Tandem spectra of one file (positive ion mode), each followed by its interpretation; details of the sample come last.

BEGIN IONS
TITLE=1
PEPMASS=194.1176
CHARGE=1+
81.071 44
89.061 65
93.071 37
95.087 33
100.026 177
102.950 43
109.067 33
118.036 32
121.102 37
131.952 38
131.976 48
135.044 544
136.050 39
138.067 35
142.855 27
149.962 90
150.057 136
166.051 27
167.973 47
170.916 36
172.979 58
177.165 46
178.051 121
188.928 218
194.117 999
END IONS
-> Tentative composition C11H16NO2+. Observed at 7 s.

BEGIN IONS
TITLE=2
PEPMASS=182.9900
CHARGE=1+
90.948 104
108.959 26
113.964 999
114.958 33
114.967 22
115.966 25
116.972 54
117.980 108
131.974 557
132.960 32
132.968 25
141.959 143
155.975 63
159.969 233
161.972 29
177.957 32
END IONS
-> Likely inorganic or metal-containing ion. Confidence 0.80. Observed at 8 s.

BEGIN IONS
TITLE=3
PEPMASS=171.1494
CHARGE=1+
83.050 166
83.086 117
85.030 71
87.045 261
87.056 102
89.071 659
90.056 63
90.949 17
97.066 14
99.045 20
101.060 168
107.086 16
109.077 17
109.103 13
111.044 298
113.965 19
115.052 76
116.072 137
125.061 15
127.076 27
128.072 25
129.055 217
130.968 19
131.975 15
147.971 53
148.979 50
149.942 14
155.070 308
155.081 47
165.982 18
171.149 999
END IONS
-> Tentative composition C9H19N2O+. Observed at 8 s.

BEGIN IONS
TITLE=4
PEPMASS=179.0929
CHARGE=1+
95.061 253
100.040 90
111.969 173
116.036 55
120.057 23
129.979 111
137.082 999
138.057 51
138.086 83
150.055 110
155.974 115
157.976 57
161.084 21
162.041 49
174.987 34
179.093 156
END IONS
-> Tentative composition C8H11N4O+. Confidence 0.80. Observed at 9 s.
Assigned peaks: 95.061 C5H7N2+ (loss of C3H4N2O) | 137.082 C6H9N4+ (loss of C2H2O) | 179.093 C8H11N4O+ precursor

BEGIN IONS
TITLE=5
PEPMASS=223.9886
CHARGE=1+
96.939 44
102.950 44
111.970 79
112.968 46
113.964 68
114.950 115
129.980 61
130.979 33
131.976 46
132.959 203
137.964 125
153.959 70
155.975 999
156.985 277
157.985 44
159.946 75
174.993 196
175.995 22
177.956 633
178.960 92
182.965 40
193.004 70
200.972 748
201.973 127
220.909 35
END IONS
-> Likely inorganic or metal-containing ion. Confidence 0.80. Observed at 10 s.

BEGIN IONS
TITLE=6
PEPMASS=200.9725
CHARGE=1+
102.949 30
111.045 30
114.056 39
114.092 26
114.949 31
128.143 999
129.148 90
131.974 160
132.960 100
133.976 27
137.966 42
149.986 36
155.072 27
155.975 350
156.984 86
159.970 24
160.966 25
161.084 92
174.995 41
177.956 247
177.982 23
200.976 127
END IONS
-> Likely inorganic or metal-containing ion. Confidence 0.80. Observed at 10 s.

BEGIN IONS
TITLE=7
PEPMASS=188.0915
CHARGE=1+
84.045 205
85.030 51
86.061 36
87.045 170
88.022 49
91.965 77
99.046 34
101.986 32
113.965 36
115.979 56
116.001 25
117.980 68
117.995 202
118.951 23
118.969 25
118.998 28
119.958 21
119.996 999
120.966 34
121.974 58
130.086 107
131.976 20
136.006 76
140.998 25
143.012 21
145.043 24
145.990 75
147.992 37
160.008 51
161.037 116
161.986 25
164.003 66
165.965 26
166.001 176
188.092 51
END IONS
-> The ion is C8H14NO4+. This scan alone may not settle the call. Some main peaks are unassigned, so the spectrum may be mixed. Observed at 11 s.

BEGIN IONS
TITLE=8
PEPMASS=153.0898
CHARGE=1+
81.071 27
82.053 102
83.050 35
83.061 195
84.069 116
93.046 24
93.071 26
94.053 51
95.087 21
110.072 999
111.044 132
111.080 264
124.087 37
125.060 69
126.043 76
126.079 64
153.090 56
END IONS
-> Likely formula C9H12O2 ([M+H]+, ion C9H13O2+). Observed at 15 s.

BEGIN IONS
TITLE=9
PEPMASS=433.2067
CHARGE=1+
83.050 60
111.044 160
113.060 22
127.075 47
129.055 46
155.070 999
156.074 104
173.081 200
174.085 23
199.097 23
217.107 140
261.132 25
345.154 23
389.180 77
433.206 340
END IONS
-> Tentatively 1,4,7,14,17,20-hexaoxacyclohexacosane-8,13,21,26-tetrone, O=C1CCCCC(=O)OCCOCCOC(=O)CCCCC(=O)OCCOCCO1 (C20H32O10, [M+H]+). Likely class: Carboxylic acids and derivatives. Confidence 0.67. Observed at 24 s.
Candidates for C20H32O10 [M+H]+, with the chance of each: 0.67 1,4,7,14,17,20-hexaoxacyclohexacosane-8,13,21,26-tetrone, O=C1CCCCC(=O)OCCOCCOC(=O)CCCCC(=O)OCCOCCO1 | 0.33 something else
Assigned peaks: 83.050 C5H7O+ | 111.044 C6H7O2+ | 127.075 C7H11O2+ | 129.055 C6H9O3+ | 155.070 C8H11O3+ | 173.081 C8H13O4+ | 217.107 C10H17O5+ | 389.180 C18H29O9+ (loss of C2H4O) | 433.206 C20H33O10+ precursor

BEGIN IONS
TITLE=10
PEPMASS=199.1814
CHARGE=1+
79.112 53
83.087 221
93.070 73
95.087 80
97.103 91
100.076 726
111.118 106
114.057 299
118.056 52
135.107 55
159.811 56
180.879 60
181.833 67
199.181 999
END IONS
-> Tentative composition C11H23N2O+. Confidence 0.64. Observed at 26 s.
Assigned peaks: 93.070 C7H9+ | 95.087 C7H11+ | 100.076 C5H10NO+ (loss of C6H13N) | 199.181 C11H23N2O+ precursor

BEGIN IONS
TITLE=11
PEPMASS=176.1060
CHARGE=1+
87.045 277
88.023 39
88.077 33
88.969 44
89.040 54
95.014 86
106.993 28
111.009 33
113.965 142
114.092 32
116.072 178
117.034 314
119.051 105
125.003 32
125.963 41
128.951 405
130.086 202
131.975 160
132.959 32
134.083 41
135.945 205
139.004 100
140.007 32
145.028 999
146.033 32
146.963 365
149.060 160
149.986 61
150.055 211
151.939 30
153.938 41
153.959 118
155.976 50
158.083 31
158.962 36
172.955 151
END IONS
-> Losses from the precursor: C3H9N to 117.034. Formula: undetermined. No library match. Observed at 31 s.

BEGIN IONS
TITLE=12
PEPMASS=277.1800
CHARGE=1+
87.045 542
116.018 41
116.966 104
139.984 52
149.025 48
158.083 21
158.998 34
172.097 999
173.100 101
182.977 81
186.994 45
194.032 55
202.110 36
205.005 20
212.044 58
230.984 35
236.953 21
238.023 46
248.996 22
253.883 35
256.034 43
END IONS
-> Tentative composition C17H25O3+. The call may need more than this one scan. Some main peaks are unassigned, so the spectrum may be mixed. Observed at 32 s.

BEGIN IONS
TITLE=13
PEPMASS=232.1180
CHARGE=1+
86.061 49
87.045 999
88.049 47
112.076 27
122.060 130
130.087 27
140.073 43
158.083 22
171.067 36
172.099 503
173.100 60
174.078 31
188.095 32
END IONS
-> Tentative composition C10H18NO5+. This scan alone may not settle the call. Confidence 0.79. Observed at 32 s.
Candidates for C10H17NO5 [M+H]+, with the chance of each: 0.14 2-[acetyl(2-acetyloxyethyl)amino]ethyl acetate, CC(=O)OCCN(CCOC(C)=O)C(C)=O | 0.86 something else
Assigned peaks: 87.045 C4H7O2+ | 122.060 C7H8NO+

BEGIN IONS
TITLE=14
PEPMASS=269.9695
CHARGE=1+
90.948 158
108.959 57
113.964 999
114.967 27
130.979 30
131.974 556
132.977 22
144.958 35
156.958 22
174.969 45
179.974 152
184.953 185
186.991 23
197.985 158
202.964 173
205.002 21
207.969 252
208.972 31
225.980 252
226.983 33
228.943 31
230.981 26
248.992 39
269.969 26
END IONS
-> Likely inorganic or metal-containing ion. Confidence 0.80. Observed at 33 s.

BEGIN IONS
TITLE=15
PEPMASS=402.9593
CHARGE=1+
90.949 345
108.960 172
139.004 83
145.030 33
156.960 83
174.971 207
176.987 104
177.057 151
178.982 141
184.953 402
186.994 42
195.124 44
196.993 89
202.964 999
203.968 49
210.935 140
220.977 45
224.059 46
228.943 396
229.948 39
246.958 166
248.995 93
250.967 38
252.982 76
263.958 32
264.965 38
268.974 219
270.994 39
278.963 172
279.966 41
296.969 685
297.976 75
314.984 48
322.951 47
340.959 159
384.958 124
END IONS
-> Likely inorganic or metal-containing ion. Confidence 0.80. Observed at 33 s.

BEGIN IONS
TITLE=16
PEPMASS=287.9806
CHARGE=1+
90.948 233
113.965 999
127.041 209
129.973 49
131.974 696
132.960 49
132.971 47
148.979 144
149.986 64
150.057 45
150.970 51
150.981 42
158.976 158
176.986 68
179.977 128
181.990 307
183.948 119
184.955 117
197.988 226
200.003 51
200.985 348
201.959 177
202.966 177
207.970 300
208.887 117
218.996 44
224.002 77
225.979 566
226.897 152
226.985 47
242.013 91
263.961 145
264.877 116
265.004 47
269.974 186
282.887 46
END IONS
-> Likely inorganic or metal-containing ion. Confidence 0.80. Observed at 33 s.

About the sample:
Organism or sample type: Zea mays
Mass spectrometer: Q-Exactive
This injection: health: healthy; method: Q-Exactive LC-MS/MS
Title: 3D-Maize I
Keywords: Maize, Metabolomics, LC-MS/MS
